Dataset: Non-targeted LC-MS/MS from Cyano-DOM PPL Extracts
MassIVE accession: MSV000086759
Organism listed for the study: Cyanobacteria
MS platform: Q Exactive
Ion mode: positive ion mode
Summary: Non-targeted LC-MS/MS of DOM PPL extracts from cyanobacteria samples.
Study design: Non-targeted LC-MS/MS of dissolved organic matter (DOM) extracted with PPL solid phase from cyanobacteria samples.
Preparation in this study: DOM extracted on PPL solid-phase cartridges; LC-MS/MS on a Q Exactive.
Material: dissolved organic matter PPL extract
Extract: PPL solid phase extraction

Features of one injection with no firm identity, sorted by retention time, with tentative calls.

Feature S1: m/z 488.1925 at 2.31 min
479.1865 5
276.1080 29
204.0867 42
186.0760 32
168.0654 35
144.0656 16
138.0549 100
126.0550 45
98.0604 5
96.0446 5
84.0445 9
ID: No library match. Tentative formulas, best first: C25H30NO9+ 0.85. Under C25H30NO9+: main product ions: 276.1080 C11H18NO7+, 204.0867 C8H14NO5+, 186.0760 C8H12NO4+, 168.0654 C8H10NO3+.

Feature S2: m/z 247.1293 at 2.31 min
247.1292 36 C10H19N2O5+ precursor
230.1025 21 C10H16NO5+ loss of NH3
184.0967 28 C9H14NO3+ loss of CH5NO2
156.1020 4 C8H14NO2+ loss of C2H5NO3
130.0499 21 C5H8NO3+
118.0864 100 C5H12NO2+
84.0446 41 C4H6NO+
72.0808 97 C4H10N+ valine immonium
ID: [M+H]+ of C10H18N2O5, probably gamma-glutamylvaline, CC(C)C(NC(=O)CCC(N)C(=O)O)C(=O)O. Likely class: Carboxylic acids and derivatives. Confidence 0.71.
Chance of each structure for C10H18N2O5 [M+H]+: gamma-glutamylvaline, CC(C)C(NC(=O)CCC(N)C(=O)O)C(=O)O (71%); 2-amino-5-[[(1S)-1-carboxybutyl]amino]-5-oxopentanoic acid, CCCC(NC(=O)CCC(N)C(=O)O)C(=O)O (4%); something else (25%)

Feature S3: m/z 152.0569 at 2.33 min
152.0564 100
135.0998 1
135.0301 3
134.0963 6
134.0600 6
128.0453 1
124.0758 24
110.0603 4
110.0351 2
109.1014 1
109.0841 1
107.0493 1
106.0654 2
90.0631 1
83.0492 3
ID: Composition C5H6N5O+; not identified further.

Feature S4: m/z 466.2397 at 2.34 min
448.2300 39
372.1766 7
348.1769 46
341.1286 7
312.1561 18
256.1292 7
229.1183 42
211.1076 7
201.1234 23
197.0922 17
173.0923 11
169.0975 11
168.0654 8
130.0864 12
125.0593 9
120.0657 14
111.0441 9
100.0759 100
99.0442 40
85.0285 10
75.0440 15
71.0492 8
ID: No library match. Tentative formulas, best first: C19H36N3O10+ 0.55. If right, neutral C19H35N3O10, [M+H]+. Under C19H36N3O10+: main product ions: 448.2300 C19H34N3O9+, 372.1766 C16H26N3O7+, 348.1769 C14H26N3O7+, 256.1292 C11H18N3O4+, 229.1183 C10H17N2O4+, 211.1076 C10H15N2O3+, 201.1234 C9H17N2O3+, 197.0922 C9H13N2O3+, 173.0923 C7H13N2O3+, 169.0975 C8H13N2O2+, 168.0654 C8H10NO3+, 130.0864 C6H12NO2+, 125.0593 C7H9O2+, 120.0657 C4H10NO3+, 111.0441 C6H7O2+, 100.0759 C5H10NO+, 99.0442 C5H7O2+, 85.0285 C4H5O2+, 75.0440 C3H7O2+, 71.0492 C4H7O+. Losses from the precursor: H2O to 448.2300.

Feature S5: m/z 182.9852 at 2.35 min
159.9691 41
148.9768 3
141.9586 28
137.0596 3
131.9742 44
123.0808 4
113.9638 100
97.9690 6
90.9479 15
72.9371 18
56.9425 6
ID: Likely inorganic or metal-containing ion. Confidence 0.80.

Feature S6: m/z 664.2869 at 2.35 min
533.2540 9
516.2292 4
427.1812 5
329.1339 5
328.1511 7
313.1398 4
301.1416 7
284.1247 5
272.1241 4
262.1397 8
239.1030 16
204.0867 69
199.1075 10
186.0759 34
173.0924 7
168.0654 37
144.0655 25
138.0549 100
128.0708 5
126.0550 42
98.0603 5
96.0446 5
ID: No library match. Formula: undetermined. Low-mass fragments fit 173.0924 C7H13N2O3+, 144.0655 C6H10NO3+, 126.0550 C6H8NO2+, 98.0603 C5H8NO+, 96.0446 C5H6NO+.

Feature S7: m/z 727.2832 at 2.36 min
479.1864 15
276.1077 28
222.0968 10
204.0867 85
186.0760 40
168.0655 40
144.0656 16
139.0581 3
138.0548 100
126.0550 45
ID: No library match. Formula: undetermined. Low-mass fragments fit 144.0656 C6H10NO3+, 126.0550 C6H8NO2+.

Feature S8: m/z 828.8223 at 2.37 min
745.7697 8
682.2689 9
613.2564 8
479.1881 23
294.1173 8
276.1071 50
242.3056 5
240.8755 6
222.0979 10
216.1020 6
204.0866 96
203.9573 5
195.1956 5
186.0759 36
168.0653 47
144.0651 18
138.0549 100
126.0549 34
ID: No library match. Formula: undetermined. Low-mass fragments fit 144.0651 C6H10NO3+, 126.0549 C6H8NO2+.

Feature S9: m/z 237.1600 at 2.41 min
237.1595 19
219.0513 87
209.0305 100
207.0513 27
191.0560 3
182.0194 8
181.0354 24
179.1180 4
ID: Best ion formula, uncertain: C13H21N2O2+. This ion alone may not settle the call. Some main peaks are unassigned, so the spectrum may be mixed.

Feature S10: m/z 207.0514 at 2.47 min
207.0518 43 C8H7N4O3+ precursor
189.0402 8 C8H5N4O2+ loss of H2O
183.9585 4
166.0869 3
165.0407 4 C6H5N4O2+ loss of C2H2O
149.0735 6
148.0839 14
148.0705 3
147.0804 7
146.0602 6
137.0457 100 C5H5N4O+ loss of C3H2O2
134.0601 4
120.0806 4
73.0648 9
71.0492 30
58.0654 5
ID: Ion C8H7N4O3+, likely [M+H]+ of C8H6N4O3; structure open. Confidence 0.80.
Chance of each structure for C8H6N4O3 [M+H]+: O=C(O)C=Cn1cnc2c(=O)[nH]cnc21 (in silico) (10%); something else (90%)

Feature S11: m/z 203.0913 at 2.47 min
167.0700 11 C9H11O3+ loss of 2 H2O
167.0525 6
155.0524 10
145.1054 3
145.0318 18
139.0751 5 C8H11O2+ loss of CH2O2 + H2O
135.0803 50
132.1018 4
125.0597 4
125.0420 4
123.0805 16 C8H11O+ loss of CH4O4
121.0648 39 C8H9O+ loss of CH6O4
113.0421 66
109.0650 14 C7H9O+ loss of C2H6O4
107.0858 4 C8H11+ loss of CH4O5
103.0393 47 C4H7O3+
99.0265 6
95.0494 13 C6H7O+
93.0701 13 C7H9+
85.0285 7 C4H5O2+
83.0492 100 C5H7O+
79.0543 10 C6H7+
ID: Composition C9H15O5+; not identified further. A better scan would help confirm this. Confidence 0.95.

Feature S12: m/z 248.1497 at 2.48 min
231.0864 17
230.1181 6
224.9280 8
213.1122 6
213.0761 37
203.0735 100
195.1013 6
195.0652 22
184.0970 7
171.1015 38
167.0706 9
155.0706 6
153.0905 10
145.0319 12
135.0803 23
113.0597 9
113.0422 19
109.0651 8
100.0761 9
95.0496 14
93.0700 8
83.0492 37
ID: Ion C11H22NO5+, likely [M+NH4]+ of C11H18O5; structure open.

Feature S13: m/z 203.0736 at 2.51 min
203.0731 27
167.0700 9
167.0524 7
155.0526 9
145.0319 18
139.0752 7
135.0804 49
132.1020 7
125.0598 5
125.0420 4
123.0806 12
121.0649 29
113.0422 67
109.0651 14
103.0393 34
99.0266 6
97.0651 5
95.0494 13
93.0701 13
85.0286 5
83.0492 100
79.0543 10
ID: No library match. Tentative formulas, best first: C9H15O3S+ 0.86. Under C9H15O3S+: assigned ions: 167.0700 C9H11O3+, 167.0524 C9H11OS+, 155.0526 C8H11OS+, 145.0319 C6H9O2S+, 139.0752 C8H11O2+, 135.0804 C9H11O+, 125.0598 C7H9O2+, 125.0420 C7H9S+, 123.0806 C8H11O+, 121.0649 C8H9O+, 113.0422 C6H9S+, 109.0651 C7H9O+, 103.0393 C4H7O3+, 99.0266 C5H7S+, 97.0651 C6H9O+, 95.0494 C6H7O+, 93.0701 C7H9+, 85.0286 C4H5O2+, 83.0492 C5H7O+, 79.0543 C6H7+.

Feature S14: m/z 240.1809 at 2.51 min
195.1225 100 C8H19O5+ loss of C2H7N
177.1121 5 C8H17O4+ loss of C2H9NO
151.0966 4
133.0858 23
107.0705 5 C4H11O3+
89.0599 40 C4H9O2+
ID: [M+NH4]+ of C10H22O5, probably 3,6,9,12-Tetraoxatetradecan-1-ol, CCOCCOCCOCCOCCO. Likely class: Organooxygen compounds. Confidence 0.73.
Chance of each structure for C10H22O5 [M+NH4]+: 3,6,9,12-Tetraoxatetradecan-1-ol, CCOCCOCCOCCOCCO (73%); something else (27%)

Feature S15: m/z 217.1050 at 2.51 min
217.1050 100 C9H14N4NaO+ precursor
199.0963 1 C9H12N4Na+ loss of H2O
173.0808 8 C7H10N4Na+ loss of C2H4O
155.0702 7
153.0910 1
139.0752 5
129.0546 2
125.0961 2
111.0807 15 C7H11O+
111.0443 6
109.1015 1
107.0859 1
101.0601 6
100.0759 1
97.0651 27 C6H9O+
93.0701 1 C7H9+
89.0599 2
83.0493 1 C5H7O+
74.0965 2 C4H12N+
71.0492 1
55.0544 1
ID: Best ion formula, uncertain: C9H14N4NaO+. The call may need more than this one scan. Confidence 0.60.
Chance of each structure for C9H14N4O [M+Na]+: Azimexon, CC(C)(N1CC1C#N)N1CC1C(N)=O (42%); something else (58%)

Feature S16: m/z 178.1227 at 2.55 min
178.1225 100 C11H16NO+ precursor
160.1122 1 C11H14N+ loss of H2O
160.0753 3
148.1122 1 C10H14N+ loss of CH2O
135.1044 2 C9H13N+•
134.0963 1 C9H12N+ loss of C2H4O
133.0648 3 C9H9O+ loss of C2H7N
131.9741 1
121.0888 2 C8H11N+•
119.0493 11 C8H7O+ loss of C3H9N
105.0701 1 C8H9+ loss of C3H7NO
91.0544 2 C7H7+ loss of C4H9NO
85.0284 1
58.0653 4 C3H8N+
ID: Ion C11H16NO+, likely [M]+ of C11H16NO; structure open. Confidence 0.72.
Chance of each structure for C11H16NO [M]+: (2-formylphenyl)methyl-trimethylazanium, C[N+](C)(C)Cc1ccccc1C=O (18%); (3-formylphenyl)methyl-trimethylazanium, C[N+](C)(C)Cc1cccc(C=O)c1 (5%); trimethyl(phenacyl)azanium, C[N+](C)(C)CC(=O)c1ccccc1 (3%); something else (74%)

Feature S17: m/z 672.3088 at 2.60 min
362.1809 10 C16H28NO8+
216.1232 19 C10H18NO4+
184.0967 100 C9H14NO3+
166.0863 3
142.0863 33 C7H12NO2+
125.0597 17 C7H9O2+
124.0758 17 C7H10NO+
110.0602 7 C6H8NO+
ID: Ion C28H50NO17+, likely [M+H]+ of C28H49NO17; structure open. Likely class: Organooxygen compounds. Confidence 0.87.

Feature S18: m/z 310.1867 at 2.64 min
292.1907 17
292.1549 19
292.1184 17
275.0772 5
253.1919 7
252.1792 7
252.1069 12 C9H18NO7+ loss of C4H10
164.1069 10 C10H14NO+
161.0807 11 C7H13O4+
139.1227 11
127.0390 6 C6H7O3+
123.0806 7 C8H11O+
115.0756 100 C6H11O2+
113.0599 8 C6H9O2+
101.0600 7 C5H9O2+
99.0441 6 C5H7O2+
97.0650 19 C6H9O+
85.0287 19 C4H5O2+
84.0809 9
83.0492 6 C5H7O+
58.0654 12
57.0338 9 C3H5O+
ID: Ion C13H28NO7+, likely [M+NH4]+ of C13H24O7; structure open. Confidence 0.88.
Chance of each structure for C13H24O7 [M+NH4]+: COC1CC(OC2C(O)CC(O)OC2C)OC(C)C1O (8%); COC1C(O)C(C)OC(OC2CCC(O)C(C)O2)C1O (in silico) (6%); COC1OC(C)C(O)C(OC2CCC(O)C(C)O2)C1O (5%); COC1C(O)OC(C)C(O)C1OC1CCC(O)C(C)O1 (in silico) (3%); something else (78%)

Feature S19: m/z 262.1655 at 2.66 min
245.1027 25
227.0915 72
209.0812 36
203.0702 100
202.1233 18
199.0965 57 C10H15O4+ loss of C2H9NO
185.0816 17 C9H13O4+ loss of C3H11NO
181.0861 37 C10H13O3+ loss of C2H11NO2
179.9035 21
175.0752 57
167.0701 41 C9H11O3+ loss of C3H13NO2
163.0755 21 C10H11O2+ loss of C2H13NO3
159.0809 21 C11H11O+
159.0661 19 C7H11O4+
141.0548 23 C7H9O3+
139.0753 63 C8H11O2+
125.0602 19 C7H9O2+
121.0652 18 C8H9O+
99.0444 25 C5H7O2+
97.0651 29 C6H9O+
95.0496 18 C6H7O+
58.0654 30
ID: Best ion formula, uncertain: C12H24NO5+. A better scan would help confirm this. Confidence 0.81.

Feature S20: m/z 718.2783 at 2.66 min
682.2678 5
479.1868 16
276.1080 25 C11H18NO7+
222.0974 10 C8H16NO6+
204.0867 94 C8H14NO5+
186.0759 42 C8H12NO4+
168.0655 42 C8H10NO3+
144.0656 17 C6H10NO3+
138.0549 100 C7H8NO2+
126.0550 31 C6H8NO2+
ID: Ion C28H48NO20+, likely [M+H]+ of C28H47NO20; structure open. Confidence 0.89.

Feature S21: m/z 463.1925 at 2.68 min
432.8228 4
430.0902 4
360.0301 8
228.8278 4
224.0863 4
188.0917 63 C8H14NO4+
170.0811 100 C8H12NO3+
152.0711 5 C8H10NO2+
128.0707 20 C6H10NO2+
126.0547 21 C6H8NO2+
118.0562 5
111.0442 25 C6H7O2+
98.0605 6 C5H8NO+
84.0808 5 C5H10N+
84.0446 11 C4H6NO+
83.0493 10 C5H7O+
82.0649 4
60.0444 7 C2H6NO+
ID: Best ion formula, uncertain: C19H31N2O11+. Confidence 0.89.

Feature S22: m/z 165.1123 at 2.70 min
103.0757 50 C5H11O2+ loss of C2H6O2
89.0599 25 C4H9O2+ loss of C3H8O2
59.0494 100 C3H7O+
ID: [M+H]+ of C7H16O4, probably Triethylene glycol monomethyl ether, COCCOCCOCCO. Likely class: Organooxygen compounds. Confidence 0.75.
Chance of each structure for C7H16O4 [M+H]+: Triethylene glycol monomethyl ether, COCCOCCOCCO (75%); something else (25%)
